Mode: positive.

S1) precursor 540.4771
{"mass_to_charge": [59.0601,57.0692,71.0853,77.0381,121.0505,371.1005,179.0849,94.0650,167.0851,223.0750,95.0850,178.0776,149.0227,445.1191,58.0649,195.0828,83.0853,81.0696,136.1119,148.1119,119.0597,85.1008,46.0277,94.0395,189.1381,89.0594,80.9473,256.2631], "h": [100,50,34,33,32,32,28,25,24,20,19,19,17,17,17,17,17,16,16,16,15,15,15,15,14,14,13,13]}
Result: Small ions: 148.1119 C10H14N+, 136.1119 C9H14N+, 94.0650 C6H8N+, 89.0594 C4H9O2+, 85.1008 C6H13+, 83.0853 C6H11+, 81.0696 C6H9+, 71.0853 C5H11+, 59.0601 C2H7N2+, 58.0649 C3H8N+. No confident formula. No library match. Observed at 1095 s.

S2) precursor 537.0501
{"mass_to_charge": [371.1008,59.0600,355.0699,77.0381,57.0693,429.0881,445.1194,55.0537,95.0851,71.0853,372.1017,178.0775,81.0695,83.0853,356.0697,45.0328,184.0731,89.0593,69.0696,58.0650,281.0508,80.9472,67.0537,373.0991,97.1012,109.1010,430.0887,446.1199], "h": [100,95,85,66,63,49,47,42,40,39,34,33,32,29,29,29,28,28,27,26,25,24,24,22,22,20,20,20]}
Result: Small ions: 109.1010 C8H13+, 97.1012 C7H13+, 89.0593 C4H9O2+, 83.0853 C6H11+, 81.0695 C6H9+, 71.0853 C5H11+, 69.0696 C5H9+, 59.0600 C2H7N2+, 58.0650 C3H8N+. Possible markers: 89.0593 (polyethylene glycol unit). No confident formula. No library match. Observed at 1094 s.

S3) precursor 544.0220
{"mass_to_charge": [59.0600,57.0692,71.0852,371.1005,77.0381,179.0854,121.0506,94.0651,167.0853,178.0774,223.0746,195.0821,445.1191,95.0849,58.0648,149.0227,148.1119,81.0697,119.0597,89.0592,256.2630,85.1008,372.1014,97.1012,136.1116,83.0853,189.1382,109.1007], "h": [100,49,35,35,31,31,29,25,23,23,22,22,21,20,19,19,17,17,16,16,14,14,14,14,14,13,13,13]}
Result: Small ions: 148.1119 C10H14N+, 97.1012 C7H13+, 94.0651 C6H8N+, 85.1008 C6H13+, 83.0853 C6H11+, 81.0697 C6H9+, 71.0852 C5H11+, 59.0600 C2H7N2+, 58.0648 C3H8N+. No confident formula. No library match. Observed at 1090 s.

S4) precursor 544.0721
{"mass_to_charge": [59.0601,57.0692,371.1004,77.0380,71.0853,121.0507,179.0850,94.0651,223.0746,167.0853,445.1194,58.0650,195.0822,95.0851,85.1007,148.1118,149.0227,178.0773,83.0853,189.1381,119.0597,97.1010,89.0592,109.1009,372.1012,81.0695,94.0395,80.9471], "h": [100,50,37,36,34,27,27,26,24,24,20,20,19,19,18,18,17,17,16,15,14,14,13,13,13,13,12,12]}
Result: Small ions: 148.1118 C10H14N+, 109.1009 C8H13+, 97.1010 C7H13+, 94.0651 C6H8N+, 83.0853 C6H11+, 81.0695 C6H9+, 71.0853 C5H11+, 59.0601 C2H7N2+, 58.0650 C3H8N+. No confident formula. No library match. Observed at 1089 s.

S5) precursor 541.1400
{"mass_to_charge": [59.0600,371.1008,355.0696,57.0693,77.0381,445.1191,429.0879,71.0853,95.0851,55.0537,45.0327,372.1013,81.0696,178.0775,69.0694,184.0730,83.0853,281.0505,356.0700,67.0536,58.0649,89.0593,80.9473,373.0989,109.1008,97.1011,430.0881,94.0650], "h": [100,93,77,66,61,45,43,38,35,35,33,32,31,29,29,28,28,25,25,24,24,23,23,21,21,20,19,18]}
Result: Small ions: 97.1011 C7H13+, 95.0851 C7H11+, 94.0650 C6H8N+, 83.0853 C6H11+, 81.0696 C6H9+, 71.0853 C5H11+, 59.0600 C2H7N2+, 58.0649 C3H8N+. No confident formula. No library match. Observed at 1098 s.

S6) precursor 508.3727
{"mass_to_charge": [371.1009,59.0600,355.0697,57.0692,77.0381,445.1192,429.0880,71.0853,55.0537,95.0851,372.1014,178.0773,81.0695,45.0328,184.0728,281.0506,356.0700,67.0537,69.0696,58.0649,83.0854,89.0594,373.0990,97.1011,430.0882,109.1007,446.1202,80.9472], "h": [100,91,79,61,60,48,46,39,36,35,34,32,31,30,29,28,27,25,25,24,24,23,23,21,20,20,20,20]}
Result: Small ions: 97.1011 C7H13+, 89.0594 C4H9O2+, 83.0854 C6H11+, 81.0695 C6H9+, 71.0853 C5H11+, 69.0696 C5H9+, 59.0600 C2H7N2+, 58.0649 C3H8N+. Possible markers: 89.0594 (polyethylene glycol unit). No confident formula. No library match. Observed at 1089 s.

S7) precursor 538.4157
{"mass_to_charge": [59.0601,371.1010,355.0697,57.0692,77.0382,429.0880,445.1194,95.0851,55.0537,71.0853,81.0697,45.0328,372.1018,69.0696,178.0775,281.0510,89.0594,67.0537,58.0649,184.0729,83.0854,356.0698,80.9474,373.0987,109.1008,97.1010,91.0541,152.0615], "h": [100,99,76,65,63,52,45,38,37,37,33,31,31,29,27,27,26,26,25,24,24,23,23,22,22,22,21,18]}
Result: Small ions: 97.1010 C7H13+, 95.0851 C7H11+, 91.0541 C7H7+, 89.0594 C4H9O2+, 83.0854 C6H11+, 81.0697 C6H9+, 77.0382 C6H5+, 71.0853 C5H11+, 69.0696 C5H9+, 59.0601 C2H7N2+, 58.0649 C3H8N+. Possible markers: 91.0541 (benzyl or tropylium), 89.0594 (polyethylene glycol unit). No confident formula. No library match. Observed at 1096 s.

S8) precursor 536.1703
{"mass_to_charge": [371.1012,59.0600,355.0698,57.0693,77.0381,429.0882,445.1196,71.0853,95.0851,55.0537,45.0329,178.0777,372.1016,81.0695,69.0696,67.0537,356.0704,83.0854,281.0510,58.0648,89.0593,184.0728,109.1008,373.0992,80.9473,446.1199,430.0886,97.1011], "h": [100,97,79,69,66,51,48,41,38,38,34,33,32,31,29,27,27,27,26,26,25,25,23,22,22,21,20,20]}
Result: Small ions: 97.1011 C7H13+, 83.0854 C6H11+, 81.0695 C6H9+, 71.0853 C5H11+, 69.0696 C5H9+, 59.0600 C2H7N2+, 58.0648 C3H8N+. No confident formula. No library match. Observed at 1097 s.

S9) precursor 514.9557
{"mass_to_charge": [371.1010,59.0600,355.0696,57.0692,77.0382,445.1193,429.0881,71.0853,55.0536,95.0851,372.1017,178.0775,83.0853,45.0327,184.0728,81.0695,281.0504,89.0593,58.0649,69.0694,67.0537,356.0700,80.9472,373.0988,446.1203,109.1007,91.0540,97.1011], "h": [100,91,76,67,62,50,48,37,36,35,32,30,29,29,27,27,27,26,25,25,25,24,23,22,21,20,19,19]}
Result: Small ions: 97.1011 C7H13+, 95.0851 C7H11+, 91.0540 C7H7+, 83.0853 C6H11+, 81.0695 C6H9+, 77.0382 C6H5+, 71.0853 C5H11+, 59.0600 C2H7N2+, 58.0649 C3H8N+. Possible markers: 91.0540 (benzyl or tropylium). No confident formula. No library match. Observed at 1094 s.

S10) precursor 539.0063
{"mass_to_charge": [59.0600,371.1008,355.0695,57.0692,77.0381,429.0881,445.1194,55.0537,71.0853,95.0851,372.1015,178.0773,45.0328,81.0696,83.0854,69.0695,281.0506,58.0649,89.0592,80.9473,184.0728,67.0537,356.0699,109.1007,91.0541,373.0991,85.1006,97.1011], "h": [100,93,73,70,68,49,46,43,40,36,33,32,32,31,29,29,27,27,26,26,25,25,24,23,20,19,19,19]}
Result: Small ions: 97.1011 C7H13+, 91.0541 C7H7+, 83.0854 C6H11+, 81.0696 C6H9+, 71.0853 C5H11+, 69.0695 C5H9+, 59.0600 C2H7N2+, 58.0649 C3H8N+. Possible markers: 91.0541 (benzyl or tropylium). No confident formula. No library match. Observed at 1100 s.

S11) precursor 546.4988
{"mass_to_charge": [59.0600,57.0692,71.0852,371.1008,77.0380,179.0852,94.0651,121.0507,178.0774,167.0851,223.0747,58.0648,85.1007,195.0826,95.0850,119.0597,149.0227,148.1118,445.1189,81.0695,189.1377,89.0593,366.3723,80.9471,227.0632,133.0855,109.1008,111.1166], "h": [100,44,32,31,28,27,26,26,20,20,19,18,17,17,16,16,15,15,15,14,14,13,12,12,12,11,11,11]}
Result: Small ions: 148.1118 C10H14N+, 111.1166 C8H15+, 109.1008 C8H13+, 94.0651 C6H8N+, 81.0695 C6H9+, 71.0852 C5H11+, 59.0600 C2H7N2+, 58.0648 C3H8N+. No confident formula. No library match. Observed at 1100 s.

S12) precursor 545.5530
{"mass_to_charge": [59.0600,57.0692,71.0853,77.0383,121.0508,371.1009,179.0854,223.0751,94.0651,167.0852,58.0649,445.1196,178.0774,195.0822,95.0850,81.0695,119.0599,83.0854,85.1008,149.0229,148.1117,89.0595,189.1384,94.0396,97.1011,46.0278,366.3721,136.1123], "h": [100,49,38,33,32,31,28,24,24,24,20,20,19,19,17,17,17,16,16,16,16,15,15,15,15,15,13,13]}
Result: Small ions: 136.1123 C9H14N+, 97.1011 C7H13+, 94.0651 C6H8N+, 94.0396 C4H4N3+, 89.0595 C4H9O2+, 85.1008 C6H13+, 83.0854 C6H11+, 81.0695 C6H9+, 77.0383 C6H5+, 71.0853 C5H11+, 59.0600 C2H7N2+, 58.0649 C3H8N+. Possible markers: 89.0595 (polyethylene glycol unit). No confident formula. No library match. Observed at 1091 s.

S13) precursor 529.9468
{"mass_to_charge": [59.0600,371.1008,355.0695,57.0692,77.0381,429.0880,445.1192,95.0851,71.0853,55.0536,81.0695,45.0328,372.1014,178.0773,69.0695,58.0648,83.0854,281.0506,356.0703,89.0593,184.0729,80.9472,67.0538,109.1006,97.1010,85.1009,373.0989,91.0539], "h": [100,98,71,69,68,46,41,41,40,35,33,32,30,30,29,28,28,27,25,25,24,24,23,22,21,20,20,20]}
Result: Small ions: 97.1010 C7H13+, 91.0539 C7H7+, 85.1009 C6H13+, 83.0854 C6H11+, 81.0695 C6H9+, 71.0853 C5H11+, 59.0600 C2H7N2+, 58.0648 C3H8N+. Possible markers: 91.0539 (benzyl or tropylium). No confident formula. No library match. Observed at 1097 s.

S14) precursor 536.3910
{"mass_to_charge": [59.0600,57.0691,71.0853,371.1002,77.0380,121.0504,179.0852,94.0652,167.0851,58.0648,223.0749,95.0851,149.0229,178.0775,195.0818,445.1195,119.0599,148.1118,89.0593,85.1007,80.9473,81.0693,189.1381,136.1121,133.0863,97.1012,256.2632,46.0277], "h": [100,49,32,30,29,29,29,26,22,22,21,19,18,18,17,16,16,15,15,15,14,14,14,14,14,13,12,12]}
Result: Small ions: 148.1118 C10H14N+, 136.1121 C9H14N+, 133.0863 C6H13O3+, 97.1012 C7H13+, 94.0652 C6H8N+, 71.0853 C5H11+, 59.0600 C2H7N2+, 58.0648 C3H8N+. No confident formula. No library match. Observed at 1097 s.

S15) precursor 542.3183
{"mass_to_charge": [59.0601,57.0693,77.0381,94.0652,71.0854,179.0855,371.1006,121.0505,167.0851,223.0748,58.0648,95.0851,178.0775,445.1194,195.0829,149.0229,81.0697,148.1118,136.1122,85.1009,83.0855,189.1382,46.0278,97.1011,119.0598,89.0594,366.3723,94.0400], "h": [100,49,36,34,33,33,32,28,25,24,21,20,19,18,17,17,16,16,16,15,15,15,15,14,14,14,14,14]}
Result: Small ions: 148.1118 C10H14N+, 136.1122 C9H14N+, 97.1011 C7H13+, 94.0652 C6H8N+, 94.0400 C4H4N3+, 89.0594 C4H9O2+, 85.1009 C6H13+, 83.0855 C6H11+, 81.0697 C6H9+, 71.0854 C5H11+, 59.0601 C2H7N2+, 58.0648 C3H8N+. No confident formula. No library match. Observed at 1093 s.

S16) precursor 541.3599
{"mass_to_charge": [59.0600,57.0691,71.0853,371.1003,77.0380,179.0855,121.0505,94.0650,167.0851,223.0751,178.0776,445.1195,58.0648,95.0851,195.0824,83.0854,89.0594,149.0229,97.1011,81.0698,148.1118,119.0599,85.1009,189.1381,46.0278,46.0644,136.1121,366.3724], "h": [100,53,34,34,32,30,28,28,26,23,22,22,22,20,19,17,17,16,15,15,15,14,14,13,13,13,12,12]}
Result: Small ions: 148.1118 C10H14N+, 136.1121 C9H14N+, 97.1011 C7H13+, 95.0851 C7H11+, 94.0650 C6H8N+, 89.0594 C4H9O2+, 85.1009 C6H13+, 83.0854 C6H11+, 81.0698 C6H9+, 71.0853 C5H11+, 59.0600 C2H7N2+, 58.0648 C3H8N+. Possible markers: 89.0594 (polyethylene glycol unit). No confident formula. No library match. Observed at 1092 s.

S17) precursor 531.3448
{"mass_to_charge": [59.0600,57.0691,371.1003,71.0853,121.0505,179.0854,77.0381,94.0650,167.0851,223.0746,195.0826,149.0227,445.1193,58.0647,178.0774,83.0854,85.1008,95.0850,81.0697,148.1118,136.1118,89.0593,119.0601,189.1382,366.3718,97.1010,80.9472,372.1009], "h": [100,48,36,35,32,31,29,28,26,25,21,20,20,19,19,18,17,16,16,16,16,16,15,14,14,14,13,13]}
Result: Small ions: 148.1118 C10H14N+, 136.1118 C9H14N+, 119.0601 C7H7N2+, 97.1010 C7H13+, 94.0650 C6H8N+, 89.0593 C4H9O2+, 83.0854 C6H11+, 81.0697 C6H9+, 71.0853 C5H11+, 59.0600 C2H7N2+, 58.0647 C3H8N+. Possible markers: 89.0593 (polyethylene glycol unit). No confident formula. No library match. Observed at 1090 s.

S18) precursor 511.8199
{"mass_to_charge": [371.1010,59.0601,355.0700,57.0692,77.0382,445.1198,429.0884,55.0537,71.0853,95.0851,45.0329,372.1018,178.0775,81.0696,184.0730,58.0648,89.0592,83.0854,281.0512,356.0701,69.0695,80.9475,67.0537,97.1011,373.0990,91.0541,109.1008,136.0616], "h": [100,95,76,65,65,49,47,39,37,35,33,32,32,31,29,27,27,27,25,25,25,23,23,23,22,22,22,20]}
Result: Small ions: 136.0616 C5H6N5+, 97.1011 C7H13+, 91.0541 C7H7+, 83.0854 C6H11+, 81.0696 C6H9+, 77.0382 C6H5+, 71.0853 C5H11+, 69.0695 C5H9+, 59.0601 C2H7N2+, 58.0648 C3H8N+. Possible markers: 136.0616 (protonated adenine), 91.0541 (benzyl or tropylium). No confident formula. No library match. Observed at 1092 s.

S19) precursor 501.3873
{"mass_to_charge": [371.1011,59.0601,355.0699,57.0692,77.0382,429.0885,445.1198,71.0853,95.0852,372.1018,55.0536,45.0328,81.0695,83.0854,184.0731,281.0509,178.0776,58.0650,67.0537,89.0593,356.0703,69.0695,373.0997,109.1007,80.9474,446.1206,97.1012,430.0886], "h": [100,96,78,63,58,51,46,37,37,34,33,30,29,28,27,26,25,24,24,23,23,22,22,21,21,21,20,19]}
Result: Small ions: 97.1012 C7H13+, 95.0852 C7H11+, 89.0593 C4H9O2+, 83.0854 C6H11+, 81.0695 C6H9+, 77.0382 C6H5+, 71.0853 C5H11+, 69.0695 C5H9+, 59.0601 C2H7N2+, 58.0650 C3H8N+. Possible markers: 89.0593 (polyethylene glycol unit). No confident formula. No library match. Observed at 1088 s.

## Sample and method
Organism listed for the study: Water
Preparation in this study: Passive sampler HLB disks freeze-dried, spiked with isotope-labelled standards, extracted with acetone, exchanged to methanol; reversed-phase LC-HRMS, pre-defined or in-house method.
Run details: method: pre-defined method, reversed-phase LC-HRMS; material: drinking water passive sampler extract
Tags: Network
Accession: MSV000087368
